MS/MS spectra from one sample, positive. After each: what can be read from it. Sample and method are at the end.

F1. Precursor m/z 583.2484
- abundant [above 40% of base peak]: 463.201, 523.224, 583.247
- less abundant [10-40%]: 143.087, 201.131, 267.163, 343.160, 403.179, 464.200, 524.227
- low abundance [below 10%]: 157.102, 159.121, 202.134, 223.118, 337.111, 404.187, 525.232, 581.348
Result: Neutral losses: C2H4O2 to 523.224, C6H12O6 to 403.179. Observed at 5.1 min.

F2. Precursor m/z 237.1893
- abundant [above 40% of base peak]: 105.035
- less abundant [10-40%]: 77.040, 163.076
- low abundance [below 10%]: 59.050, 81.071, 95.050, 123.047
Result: No annotation. Observed at 5.3 min.

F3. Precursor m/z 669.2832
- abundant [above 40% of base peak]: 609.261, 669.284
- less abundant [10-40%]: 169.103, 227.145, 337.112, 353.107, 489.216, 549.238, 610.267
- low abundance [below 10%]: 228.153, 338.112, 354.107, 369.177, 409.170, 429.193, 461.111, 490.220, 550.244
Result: Neutral losses: C2H4O2 to 609.261, C6H12O6 to 489.216. Observed at 5.3 min.

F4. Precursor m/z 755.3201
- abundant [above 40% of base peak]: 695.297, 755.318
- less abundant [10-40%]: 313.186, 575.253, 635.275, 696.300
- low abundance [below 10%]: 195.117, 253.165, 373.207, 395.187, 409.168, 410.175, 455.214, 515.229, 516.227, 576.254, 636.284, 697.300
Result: Tentative composition C34H52NaO17+. Estimated probability 0.67. Observed at 5.5 min.
Peaks: m/z 695.297 C34H47O15+ loss of H5NaO2; m/z 635.275 C32H43O13+ loss of C2H9NaO4; m/z 373.207 C15H33O10+; m/z 313.186 C13H29O8+; m/z 253.165 C11H25O6+; m/z 195.117 C15H15+

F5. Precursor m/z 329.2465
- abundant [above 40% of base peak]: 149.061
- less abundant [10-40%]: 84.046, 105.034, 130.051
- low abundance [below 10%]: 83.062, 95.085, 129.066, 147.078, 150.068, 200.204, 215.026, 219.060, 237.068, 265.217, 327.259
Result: Tentatively 5-amino-2-(dodecanoylamino)-5-oxopentanoic acid, CCCCCCCCCCCC(=O)NC(CCC(N)=O)C(=O)O or a related isomer (C17H32N2O4, [M+H]+). Likely class: Carboxylic acids and derivatives. Estimated probability 0.52. Observed at 5.5 min.
Candidates for C17H32N2O4 [M+H]+, with the chance of each: 5-amino-2-(dodecanoylamino)-5-oxopentanoic acid, CCCCCCCCCCCC(=O)NC(CCC(N)=O)C(=O)O: 0.52; none of these: 0.48
Peaks: m/z 149.061 C9H9O2+ loss of C8H24N2O2; m/z 147.078 C5H11N2O3+ loss of C12H22O; m/z 130.051 C5H8NO3+ loss of C12H25NO; m/z 129.066 C5H9N2O2+; m/z 105.034 C7H5O+; m/z 84.046 C4H6NO+

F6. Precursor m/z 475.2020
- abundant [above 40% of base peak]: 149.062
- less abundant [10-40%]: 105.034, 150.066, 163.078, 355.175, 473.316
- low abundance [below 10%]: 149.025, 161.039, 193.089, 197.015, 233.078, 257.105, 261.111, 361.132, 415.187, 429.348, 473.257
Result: Tentative composition C25H31O9+. Another ion of the same compound would help confirm this. Much of the strong signal is not assigned to this ion. Observed at 5.7 min.

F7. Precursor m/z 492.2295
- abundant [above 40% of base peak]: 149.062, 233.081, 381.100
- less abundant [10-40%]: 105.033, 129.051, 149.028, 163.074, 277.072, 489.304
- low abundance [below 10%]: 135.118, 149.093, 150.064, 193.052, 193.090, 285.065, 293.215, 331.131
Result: Tentative composition C25H34NO9+. Another ion of the same compound would help confirm this. Much of the strong signal is not assigned to this ion. Observed at 5.7 min.

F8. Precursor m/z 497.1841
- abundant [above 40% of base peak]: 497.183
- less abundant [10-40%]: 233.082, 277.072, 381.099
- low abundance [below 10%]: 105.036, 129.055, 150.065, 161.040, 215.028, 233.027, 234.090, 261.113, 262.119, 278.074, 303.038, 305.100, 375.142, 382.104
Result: Ion C25H30NaO9+, likely [M+Na]+ of C25H30O9; structure open. Likely class: Benzene and substituted derivatives. This scan alone may not settle the call. Estimated probability 0.85. Observed at 5.7 min.
Peaks: m/z 497.183 C25H30NaO9+ precursor; m/z 277.072 C14H13O6+; m/z 261.113 C15H17O4+; m/z 233.082 C13H13O4+; m/z 129.055 C6H9O3+

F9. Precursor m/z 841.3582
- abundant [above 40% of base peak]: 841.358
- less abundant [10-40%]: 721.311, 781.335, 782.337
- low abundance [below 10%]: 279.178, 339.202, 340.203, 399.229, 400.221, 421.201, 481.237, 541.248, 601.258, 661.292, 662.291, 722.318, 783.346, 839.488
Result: Neutral losses: C2H4O2 to 781.335, C6H12O6 to 661.292. Observed at 5.7 min.

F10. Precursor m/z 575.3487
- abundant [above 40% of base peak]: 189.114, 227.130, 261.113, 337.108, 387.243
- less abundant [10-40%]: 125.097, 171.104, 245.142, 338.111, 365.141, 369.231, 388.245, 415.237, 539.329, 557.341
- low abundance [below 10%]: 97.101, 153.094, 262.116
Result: Tentative composition C29H51O11+. This scan alone may not settle the call. Estimated probability 0.70. Observed at 5.7 min.
Peaks: m/z 415.237 C21H35O8+ loss of C8H16O3; m/z 369.231 C20H33O6+; m/z 365.141 C15H25O10+; m/z 261.113 C15H17O4+; m/z 227.130 C12H19O4+; m/z 189.114 C9H17O4+; m/z 125.097 C8H13O+; m/z 97.101 C7H13+

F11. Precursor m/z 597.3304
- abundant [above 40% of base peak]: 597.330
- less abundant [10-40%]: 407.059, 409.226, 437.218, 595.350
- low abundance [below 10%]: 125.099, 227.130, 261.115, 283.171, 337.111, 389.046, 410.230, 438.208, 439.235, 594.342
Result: Tentative composition C29H50NaO11+. Observed at 5.7 min.
Peaks: m/z 597.330 C29H50NaO11+ precursor; m/z 439.235 C23H35O8+ loss of C6H15NaO3; m/z 437.218 C21H34NaO8+ loss of C8H16O3; m/z 409.226 C22H33O7+ loss of C7H17NaO4; m/z 283.171 C19H23O2+; m/z 261.115 C15H17O4+

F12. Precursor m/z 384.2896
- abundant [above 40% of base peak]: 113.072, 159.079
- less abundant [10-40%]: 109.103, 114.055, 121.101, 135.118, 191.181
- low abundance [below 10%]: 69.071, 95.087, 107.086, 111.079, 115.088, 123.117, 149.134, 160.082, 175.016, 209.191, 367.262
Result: A weak lead: FA 14:1 amide of citrulline, C20H37N3O4, [M+H]+. Estimated probability 0.69. Observed at 5.8 min.
Peaks: m/z 367.262 C20H35N2O4+ loss of NH3; m/z 209.191 C14H25O+ loss of C6H13N3O3; m/z 191.181 C14H23+ loss of C6H15N3O4; m/z 149.134 C11H17+; m/z 135.118 C10H15+; m/z 123.117 C9H15+; m/z 121.101 C9H13+; m/z 115.088 C5H11N2O+; m/z 114.055 C5H8NO2+; m/z 113.072 C5H9N2O+; m/z 109.103 C8H13+; m/z 107.086 C8H11+; m/z 95.087 C7H11+; m/z 69.071 C5H9+

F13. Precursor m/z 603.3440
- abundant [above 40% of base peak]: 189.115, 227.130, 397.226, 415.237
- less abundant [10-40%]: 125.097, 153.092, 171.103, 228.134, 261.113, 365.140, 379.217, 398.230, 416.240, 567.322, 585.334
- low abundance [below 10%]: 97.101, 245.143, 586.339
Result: Tentative composition C30H51O12+. Observed at 5.8 min.
Peaks: m/z 567.322 C30H47O10+ loss of 2 H2O; m/z 415.237 C21H35O8+ loss of C9H16O4; m/z 397.226 C21H33O7+; m/z 261.113 C15H17O4+; m/z 227.130 C12H19O4+; m/z 171.103 C9H15O3+; m/z 153.092 C9H13O2+; m/z 125.097 C8H13O+; m/z 97.101 C7H13+

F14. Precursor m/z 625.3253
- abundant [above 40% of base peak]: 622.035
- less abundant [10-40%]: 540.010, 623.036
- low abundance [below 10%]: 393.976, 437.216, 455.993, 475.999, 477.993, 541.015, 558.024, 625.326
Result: Tentative composition C30H50NaO12+. This scan alone may not settle the call. Much of the strong signal is not assigned to this ion. Observed at 5.8 min.

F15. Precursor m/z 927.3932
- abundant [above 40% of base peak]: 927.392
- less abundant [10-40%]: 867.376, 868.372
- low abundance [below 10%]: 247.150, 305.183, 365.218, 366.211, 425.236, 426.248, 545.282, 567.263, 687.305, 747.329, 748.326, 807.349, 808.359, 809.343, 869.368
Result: Neutral losses: C2H4O2 to 867.376, C6H12O6 to 747.329. Observed at 5.9 min.

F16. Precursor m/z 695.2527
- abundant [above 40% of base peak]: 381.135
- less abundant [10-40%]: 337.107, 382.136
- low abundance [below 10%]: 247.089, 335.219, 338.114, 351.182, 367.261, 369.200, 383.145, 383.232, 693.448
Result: Candidate ion formulas, none certain: C28H43N2O18+ (score 0.22, explains 93%). Observed at 5.9 min.

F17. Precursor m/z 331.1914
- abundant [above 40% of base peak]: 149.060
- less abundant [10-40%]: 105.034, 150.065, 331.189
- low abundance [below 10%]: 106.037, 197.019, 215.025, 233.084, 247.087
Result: Tentatively 2-(2-heptoxyethoxy)ethyl benzoate, CCCCCCCOCCOCCOC(=O)c1ccccc1 (C18H28O4, [M+Na]+). Estimated probability 0.57. Observed at 5.9 min.
Candidates for C18H28O4 [M+Na]+, with the chance of each: 2-(2-heptoxyethoxy)ethyl benzoate, CCCCCCCOCCOCCOC(=O)c1ccccc1: 0.57; none of these: 0.43
Peaks: m/z 331.189 C18H28NaO4+ precursor; m/z 149.060 C9H9O2+ loss of C9H19NaO2; m/z 105.034 C7H5O+

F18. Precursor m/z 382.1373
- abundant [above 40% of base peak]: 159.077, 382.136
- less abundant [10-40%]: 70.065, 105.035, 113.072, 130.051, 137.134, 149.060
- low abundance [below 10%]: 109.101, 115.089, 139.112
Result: Low-mass fragments fit 137.134 C10H17+, 113.072 C5H9N2O+, 70.065 C4H8N+. Possible markers: 70.065 (proline immonium). Candidate ion formulas, none certain: C15H20N5O7+ (score 0.13, explains 93%). Observed at 6.1 min.

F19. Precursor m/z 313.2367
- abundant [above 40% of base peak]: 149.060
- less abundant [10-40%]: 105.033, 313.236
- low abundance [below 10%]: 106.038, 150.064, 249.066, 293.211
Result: Candidate ion formulas, none certain: C18H33O4+ (score 0.45, explains 74%). Observed at 6.3 min.

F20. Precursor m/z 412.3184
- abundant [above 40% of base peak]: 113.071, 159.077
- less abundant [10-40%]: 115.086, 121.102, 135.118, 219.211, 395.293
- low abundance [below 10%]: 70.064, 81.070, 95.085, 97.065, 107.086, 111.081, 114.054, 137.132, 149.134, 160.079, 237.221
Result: A weak lead: FA 16:1 amide of citrulline, C22H41N3O4, [M+H]+. Estimated probability 0.68. Observed at 6.5 min.
Peaks: m/z 395.293 C22H39N2O4+ loss of NH3; m/z 237.221 C16H29O+ loss of C6H13N3O3; m/z 219.211 C16H27+ loss of C6H15N3O4; m/z 159.077 C6H11N2O3+; m/z 149.134 C11H17+; m/z 137.132 C10H17+; m/z 135.118 C10H15+; m/z 121.102 C9H13+; m/z 115.086 C5H11N2O+; m/z 114.054 C5H8NO2+; m/z 113.071 C5H9N2O+; m/z 111.081 C7H11O+; m/z 107.086 C8H11+; m/z 97.065 C6H9O+; m/z 95.085 C7H11+; m/z 81.070 C6H9+; m/z 70.064 C4H8N+

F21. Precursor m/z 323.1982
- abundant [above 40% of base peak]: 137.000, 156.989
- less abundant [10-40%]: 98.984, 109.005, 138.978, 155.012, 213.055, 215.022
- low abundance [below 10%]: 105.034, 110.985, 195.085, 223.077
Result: Ion C15H32O5P+, likely [M+H]+ of C15H31O5P; structure open. Likely class: Organic phosphonic acids and derivatives. Estimated probability 0.71. Observed at 6.5 min.
Candidates for C15H31O5P [M+H]+, with the chance of each: butyl 3-dibutoxyphosphorylpropanoate, CCCCOC(=O)CCP(=O)(OCCCC)OCCCC: 0.35; butyl 2-dibutoxyphosphorylpropanoate, CCCCOC(=O)C(C)P(=O)(OCCCC)OCCCC: 0.07; none of these: 0.58
Peaks: m/z 138.978 C2H4O5P+ loss of C13H28; m/z 137.000 C3H6O4P+ loss of C12H26O; m/z 110.985 CH4O4P+; m/z 109.005 C2H6O3P+; m/z 105.034 C7H5O+; m/z 98.984 H4O4P+

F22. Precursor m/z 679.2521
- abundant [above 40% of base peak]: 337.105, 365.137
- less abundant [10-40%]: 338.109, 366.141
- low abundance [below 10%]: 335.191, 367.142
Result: Tentative composition C38H40NaO10+. Another ion of the same compound would help confirm this. Estimated probability 0.55. Observed at 6.6 min.

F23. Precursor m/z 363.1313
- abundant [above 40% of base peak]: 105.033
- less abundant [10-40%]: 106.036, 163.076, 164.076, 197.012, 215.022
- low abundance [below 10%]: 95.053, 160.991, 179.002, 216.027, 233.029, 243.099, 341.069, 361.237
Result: Candidate ion formulas, none certain: C14H24N2O7P+ (score 0.11, explains 88%). Observed at 6.6 min.

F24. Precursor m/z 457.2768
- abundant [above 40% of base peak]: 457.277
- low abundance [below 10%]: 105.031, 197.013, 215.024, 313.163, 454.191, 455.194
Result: Composition C22H42NaO8+; not identified further. Observed at 6.6 min.

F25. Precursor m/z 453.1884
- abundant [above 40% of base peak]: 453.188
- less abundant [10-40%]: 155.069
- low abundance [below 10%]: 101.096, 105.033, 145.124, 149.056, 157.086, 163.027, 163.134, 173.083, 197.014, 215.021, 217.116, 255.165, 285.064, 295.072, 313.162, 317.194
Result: Tentative composition C24H30NaO7+. This scan alone may not settle the call. Estimated probability 0.70. Observed at 6.7 min.
Candidates for C24H30O7 [M+Na]+, with the chance of each: CC(COCCOCCOCC(C)OC(=O)c1ccccc1)OC(=O)c1ccccc1: 0.16; none of these: 0.84
Peaks: m/z 453.188 C24H30NaO7+ precursor; m/z 173.083 C8H13O4+; m/z 163.134 C8H19O3+; m/z 157.086 C8H13O3+; m/z 149.056 C7H10NaO2+; m/z 145.124 C8H17O2+; m/z 105.033 C7H5O+; m/z 101.096 C6H13O+

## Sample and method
Source: Homo sapiens
Acquired on: maXis
Preparation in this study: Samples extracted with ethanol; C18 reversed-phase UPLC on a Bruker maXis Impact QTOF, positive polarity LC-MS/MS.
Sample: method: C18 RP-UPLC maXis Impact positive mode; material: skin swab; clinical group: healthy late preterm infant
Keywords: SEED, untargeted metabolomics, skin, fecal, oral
